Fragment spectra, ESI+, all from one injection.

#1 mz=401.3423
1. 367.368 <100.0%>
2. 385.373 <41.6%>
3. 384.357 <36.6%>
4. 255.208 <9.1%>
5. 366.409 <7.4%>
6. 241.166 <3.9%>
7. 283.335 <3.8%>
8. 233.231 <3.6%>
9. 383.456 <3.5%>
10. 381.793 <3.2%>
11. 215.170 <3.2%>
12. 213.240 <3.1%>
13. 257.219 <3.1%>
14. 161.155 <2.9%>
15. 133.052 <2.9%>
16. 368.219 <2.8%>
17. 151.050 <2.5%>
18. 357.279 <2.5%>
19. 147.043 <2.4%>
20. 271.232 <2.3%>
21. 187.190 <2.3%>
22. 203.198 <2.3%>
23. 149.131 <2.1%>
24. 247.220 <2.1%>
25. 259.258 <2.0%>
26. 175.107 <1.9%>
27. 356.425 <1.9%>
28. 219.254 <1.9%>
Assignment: Ion formula C27H45O2+; adduct and structure open. This scan alone may not settle the call. Much of the strong signal is not assigned to this ion. RT = 2988 s

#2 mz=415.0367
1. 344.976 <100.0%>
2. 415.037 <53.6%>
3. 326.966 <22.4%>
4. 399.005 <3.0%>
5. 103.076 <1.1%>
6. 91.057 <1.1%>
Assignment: Likely inorganic or metal-containing ion. RT = 3242 s

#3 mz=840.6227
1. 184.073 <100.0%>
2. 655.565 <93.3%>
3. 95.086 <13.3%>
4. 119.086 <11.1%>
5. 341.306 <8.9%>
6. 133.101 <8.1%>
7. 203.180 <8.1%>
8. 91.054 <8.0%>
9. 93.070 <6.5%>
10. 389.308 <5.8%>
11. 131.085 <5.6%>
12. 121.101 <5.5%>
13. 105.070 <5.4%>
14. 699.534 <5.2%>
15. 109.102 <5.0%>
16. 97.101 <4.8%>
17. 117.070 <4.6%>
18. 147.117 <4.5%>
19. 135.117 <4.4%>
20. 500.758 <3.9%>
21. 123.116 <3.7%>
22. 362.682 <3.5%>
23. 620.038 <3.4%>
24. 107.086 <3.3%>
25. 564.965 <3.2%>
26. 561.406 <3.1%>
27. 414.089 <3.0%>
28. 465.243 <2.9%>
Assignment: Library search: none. Formula: undetermined. Small ions: 133.101 C10H13+, 131.085 C10H11+, 121.101 C9H13+, 119.086 C9H11+, 109.102 C8H13+, 105.070 C8H9+, 95.086 C7H11+, 93.070 C7H9+, 91.054 C7H7+. RT = 3111 s

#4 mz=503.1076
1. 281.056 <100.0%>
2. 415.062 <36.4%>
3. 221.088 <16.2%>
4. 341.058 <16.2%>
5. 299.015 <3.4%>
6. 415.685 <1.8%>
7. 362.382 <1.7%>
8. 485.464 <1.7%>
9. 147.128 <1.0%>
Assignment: Likely siloxane background ion. This scan alone may not settle the call. RT = 3242 s

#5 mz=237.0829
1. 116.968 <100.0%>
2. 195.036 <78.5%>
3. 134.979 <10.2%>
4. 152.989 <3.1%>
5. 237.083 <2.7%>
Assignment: Reads as calcium adduct ion (CaC8H21O3S+). RT = 3082 s

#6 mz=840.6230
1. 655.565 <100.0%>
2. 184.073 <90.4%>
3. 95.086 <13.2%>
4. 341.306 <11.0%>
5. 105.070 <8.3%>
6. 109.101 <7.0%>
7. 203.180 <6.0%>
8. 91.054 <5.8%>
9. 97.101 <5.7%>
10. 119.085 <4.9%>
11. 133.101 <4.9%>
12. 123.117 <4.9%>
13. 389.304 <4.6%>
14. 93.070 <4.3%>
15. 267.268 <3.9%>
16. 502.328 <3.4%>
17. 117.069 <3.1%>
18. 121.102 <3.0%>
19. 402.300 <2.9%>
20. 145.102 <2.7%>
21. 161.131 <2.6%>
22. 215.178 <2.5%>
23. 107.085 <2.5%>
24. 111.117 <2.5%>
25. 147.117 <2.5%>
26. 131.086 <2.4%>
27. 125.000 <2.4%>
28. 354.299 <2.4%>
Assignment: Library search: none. Formula: undetermined. Small ions: 109.101 C8H13+, 105.070 C8H9+, 97.101 C7H13+, 95.086 C7H11+, 91.054 C7H7+. RT = 3175 s

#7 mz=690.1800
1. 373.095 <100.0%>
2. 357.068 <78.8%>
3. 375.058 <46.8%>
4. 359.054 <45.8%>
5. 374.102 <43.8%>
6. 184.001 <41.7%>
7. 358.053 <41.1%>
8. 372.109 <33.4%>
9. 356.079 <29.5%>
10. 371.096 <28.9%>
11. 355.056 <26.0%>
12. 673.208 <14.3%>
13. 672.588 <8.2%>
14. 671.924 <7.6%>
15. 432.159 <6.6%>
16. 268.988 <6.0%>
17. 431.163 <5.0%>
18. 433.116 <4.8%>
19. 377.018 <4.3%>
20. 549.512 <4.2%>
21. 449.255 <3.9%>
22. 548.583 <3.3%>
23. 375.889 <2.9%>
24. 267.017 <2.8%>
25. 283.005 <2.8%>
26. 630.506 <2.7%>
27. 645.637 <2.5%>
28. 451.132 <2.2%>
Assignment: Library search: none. Formula candidates: C35H32NO14+ (score 0.29, explains 86%). RT = 2933 s

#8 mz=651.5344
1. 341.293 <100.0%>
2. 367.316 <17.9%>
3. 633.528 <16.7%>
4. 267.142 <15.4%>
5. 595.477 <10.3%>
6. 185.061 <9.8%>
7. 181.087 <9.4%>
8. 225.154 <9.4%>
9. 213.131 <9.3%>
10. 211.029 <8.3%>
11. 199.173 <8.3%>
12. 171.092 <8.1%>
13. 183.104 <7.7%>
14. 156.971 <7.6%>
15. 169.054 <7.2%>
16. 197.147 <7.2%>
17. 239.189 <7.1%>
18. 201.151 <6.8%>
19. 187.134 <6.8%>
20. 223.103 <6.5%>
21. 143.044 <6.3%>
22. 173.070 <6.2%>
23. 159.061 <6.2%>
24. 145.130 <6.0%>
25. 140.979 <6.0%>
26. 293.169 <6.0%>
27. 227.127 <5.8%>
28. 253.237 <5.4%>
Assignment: Ion formula C43H71O4+; adduct and structure open. This scan alone may not settle the call. Much of the strong signal is not assigned to this ion. RT = 2938 s

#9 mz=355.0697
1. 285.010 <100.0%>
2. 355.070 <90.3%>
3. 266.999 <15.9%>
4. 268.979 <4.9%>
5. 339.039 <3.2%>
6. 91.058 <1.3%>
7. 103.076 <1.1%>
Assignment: Likely siloxane background ion. RT = 2978 s

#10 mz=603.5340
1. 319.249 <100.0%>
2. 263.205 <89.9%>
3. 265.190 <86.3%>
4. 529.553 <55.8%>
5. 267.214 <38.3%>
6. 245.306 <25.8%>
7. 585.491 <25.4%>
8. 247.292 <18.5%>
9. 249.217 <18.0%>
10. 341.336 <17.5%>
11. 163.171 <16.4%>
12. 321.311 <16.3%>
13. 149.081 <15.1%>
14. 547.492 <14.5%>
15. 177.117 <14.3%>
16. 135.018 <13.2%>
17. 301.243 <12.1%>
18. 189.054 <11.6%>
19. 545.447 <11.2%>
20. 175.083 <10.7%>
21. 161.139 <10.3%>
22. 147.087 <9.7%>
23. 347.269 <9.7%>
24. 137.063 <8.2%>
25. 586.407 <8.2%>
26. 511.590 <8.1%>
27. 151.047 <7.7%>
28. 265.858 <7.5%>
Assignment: Ion formula C39H71O4+; adduct and structure open. This scan alone may not settle the call. RT = 2956 s

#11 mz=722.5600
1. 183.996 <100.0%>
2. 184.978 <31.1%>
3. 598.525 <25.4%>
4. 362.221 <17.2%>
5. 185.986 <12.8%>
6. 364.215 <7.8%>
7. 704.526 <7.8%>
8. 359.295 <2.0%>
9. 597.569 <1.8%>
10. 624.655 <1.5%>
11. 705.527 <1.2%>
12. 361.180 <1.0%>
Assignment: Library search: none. Formula candidates: C39H82NO6P2+ (score 0.26, explains 97%). RT = 3192 s

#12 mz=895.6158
1. 102.055 <100.0%> "C4H8NO2+"
2. 95.086 <35.8%> "C7H11+"
3. 651.535 <33.3%>
4. 91.054 <31.0%> "C7H7+"
5. 487.221 <29.2%>
6. 131.085 <24.3%> "C10H11+"
7. 119.086 <23.3%> "C9H11+"
8. 105.070 <22.4%> "C8H9+"
9. 93.070 <18.5%> "C7H9+"
10. 117.070 <18.0%> "C9H9+"
11. 488.224 <17.1%>
12. 283.019 <16.8%>
13. 341.305 <16.8%> "C21H41O3+"
14. 443.253 <14.5%>
15. 109.101 <13.9%> "C8H13+"
16. 243.994 <13.6%>
17. 133.101 <13.2%> "C10H13+"
18. 184.073 <12.8%> "C5H15NO4P+"
19. 610.253 <12.7%>
20. 129.071 <12.2%> "C10H9+"
21. 123.116 <11.8%> "C9H15+"
22. 159.116 <10.5%> "C12H15+"
23. 107.085 <9.9%> "C8H11+"
24. 145.101 <9.5%> "C11H13+"
25. 611.256 <9.2%>
26. 373.213 <8.4%>
27. 566.283 <8.4%>
28. 121.102 <7.8%> "C9H13+"
Assignment: A weak lead: PS 43:6, C49H84NO10P, [M+NH4]+. RT = 2944 s

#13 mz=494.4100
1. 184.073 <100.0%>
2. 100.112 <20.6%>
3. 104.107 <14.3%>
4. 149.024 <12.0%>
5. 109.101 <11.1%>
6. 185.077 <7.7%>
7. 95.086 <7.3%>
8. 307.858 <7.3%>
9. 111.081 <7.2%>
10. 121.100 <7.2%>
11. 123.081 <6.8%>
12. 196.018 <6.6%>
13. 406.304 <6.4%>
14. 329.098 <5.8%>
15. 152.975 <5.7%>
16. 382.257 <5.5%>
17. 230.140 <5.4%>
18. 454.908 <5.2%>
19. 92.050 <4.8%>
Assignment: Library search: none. Formula: undetermined. Small ions: 111.081 C7H11O+, 109.101 C8H13+, 104.107 C5H14NO+, 100.112 C6H14N+, 95.086 C7H11+. RT = 3018 s

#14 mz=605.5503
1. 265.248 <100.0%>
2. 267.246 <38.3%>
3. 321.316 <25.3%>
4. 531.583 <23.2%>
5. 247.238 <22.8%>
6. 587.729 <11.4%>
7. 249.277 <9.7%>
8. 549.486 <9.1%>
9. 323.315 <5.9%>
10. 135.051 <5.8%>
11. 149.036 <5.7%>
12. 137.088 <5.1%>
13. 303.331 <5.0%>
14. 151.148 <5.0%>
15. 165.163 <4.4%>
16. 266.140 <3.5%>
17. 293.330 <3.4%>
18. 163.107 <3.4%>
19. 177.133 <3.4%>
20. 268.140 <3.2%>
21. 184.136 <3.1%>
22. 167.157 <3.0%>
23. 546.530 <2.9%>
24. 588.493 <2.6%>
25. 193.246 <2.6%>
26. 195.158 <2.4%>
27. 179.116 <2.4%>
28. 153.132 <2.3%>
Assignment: Tentative composition C39H73O4+. RT = 3113 s

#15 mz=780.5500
1. 597.485 <100.0%>
2. 146.982 <69.1%> "C2H5NaO4P+"
3. 721.479 <48.9%> "C39H71NaO8P+ (loss of C3H9N)"
4. 575.504 <33.1%>
5. 780.552 <26.1%> "C42H80NNaO8P+ (precursor)"
6. 184.073 <12.6%>
7. 465.239 <3.4%>
8. 441.238 <1.0%>
9. 524.313 <1.0%>
Assignment: Ion C42H80NNaO8P+, likely [M+Na]+ of C42H80NO8P; structure open. Likely class: Glycerophospholipids. RT = 3154 s

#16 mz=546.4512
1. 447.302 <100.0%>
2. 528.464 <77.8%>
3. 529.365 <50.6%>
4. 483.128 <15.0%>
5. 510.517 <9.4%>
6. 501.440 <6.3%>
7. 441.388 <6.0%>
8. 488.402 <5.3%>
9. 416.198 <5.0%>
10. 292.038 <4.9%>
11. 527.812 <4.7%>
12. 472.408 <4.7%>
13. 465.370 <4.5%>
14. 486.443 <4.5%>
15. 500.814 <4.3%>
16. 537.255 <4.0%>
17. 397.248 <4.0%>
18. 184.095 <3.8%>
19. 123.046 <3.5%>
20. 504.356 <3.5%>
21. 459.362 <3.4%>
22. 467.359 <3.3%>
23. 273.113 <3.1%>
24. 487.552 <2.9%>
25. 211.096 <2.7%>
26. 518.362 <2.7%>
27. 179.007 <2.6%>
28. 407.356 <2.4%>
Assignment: Tentative composition C34H60NO4+. This scan alone may not settle the call. Much of the strong signal is not assigned to this ion. RT = 3017 s

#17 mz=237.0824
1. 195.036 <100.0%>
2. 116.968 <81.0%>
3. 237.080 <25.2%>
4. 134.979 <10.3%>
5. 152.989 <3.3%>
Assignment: Reads as calcium adduct ion (CaC8H21O3S+). RT = 3152 s

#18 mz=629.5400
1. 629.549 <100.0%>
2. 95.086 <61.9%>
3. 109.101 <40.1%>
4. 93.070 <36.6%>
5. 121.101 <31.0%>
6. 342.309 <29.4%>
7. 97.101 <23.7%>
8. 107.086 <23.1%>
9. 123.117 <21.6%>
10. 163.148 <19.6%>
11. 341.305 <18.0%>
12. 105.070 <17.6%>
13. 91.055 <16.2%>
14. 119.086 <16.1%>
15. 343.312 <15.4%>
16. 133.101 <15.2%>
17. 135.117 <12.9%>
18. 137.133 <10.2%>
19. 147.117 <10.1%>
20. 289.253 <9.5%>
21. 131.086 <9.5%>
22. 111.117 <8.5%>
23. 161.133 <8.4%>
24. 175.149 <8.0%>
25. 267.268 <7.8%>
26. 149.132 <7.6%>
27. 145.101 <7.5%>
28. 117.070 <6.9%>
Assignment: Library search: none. Formula: undetermined. Small ions: 163.148 C12H19+, 161.133 C12H17+, 149.132 C11H17+, 147.117 C11H15+, 145.101 C11H13+, 137.133 C10H17+, 135.117 C10H15+, 133.101 C10H13+, 131.086 C10H11+, 123.117 C9H15+, 121.101 C9H13+, 119.086 C9H11+, 117.070 C9H9+, 111.117 C8H15+, 109.101 C8H13+, 107.086 C8H11+, 105.070 C8H9+, 97.101 C7H13+, 95.086 C7H11+, 93.070 C7H9+, 91.055 C7H7+. Possible markers: 91.055 (benzyl or tropylium). RT = 2959 s

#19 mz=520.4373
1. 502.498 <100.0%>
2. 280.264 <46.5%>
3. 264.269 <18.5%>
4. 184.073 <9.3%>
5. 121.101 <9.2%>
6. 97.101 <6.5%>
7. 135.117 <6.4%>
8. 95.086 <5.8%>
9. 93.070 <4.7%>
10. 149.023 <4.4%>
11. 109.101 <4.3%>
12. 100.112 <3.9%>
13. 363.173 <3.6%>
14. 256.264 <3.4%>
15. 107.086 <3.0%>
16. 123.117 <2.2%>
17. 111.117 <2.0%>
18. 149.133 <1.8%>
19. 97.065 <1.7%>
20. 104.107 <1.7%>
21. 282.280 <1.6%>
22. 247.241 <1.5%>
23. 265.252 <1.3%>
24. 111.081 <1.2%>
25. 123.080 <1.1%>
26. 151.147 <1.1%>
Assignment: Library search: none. Formula: undetermined. Small ions: 135.117 C10H15+, 121.101 C9H13+, 97.101 C7H13+, 95.086 C7H11+. RT = 3015 s

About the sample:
Species: Mus musculus
Acquired on: LTQ Orbitrap Velos
Preparation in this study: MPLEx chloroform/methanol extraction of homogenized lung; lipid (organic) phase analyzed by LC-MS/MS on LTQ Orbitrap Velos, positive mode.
Run details: material: lung; time: 4 days; method: lipidomics LC-MS/MS positive mode, LTQ Orbitrap Velos
Dataset: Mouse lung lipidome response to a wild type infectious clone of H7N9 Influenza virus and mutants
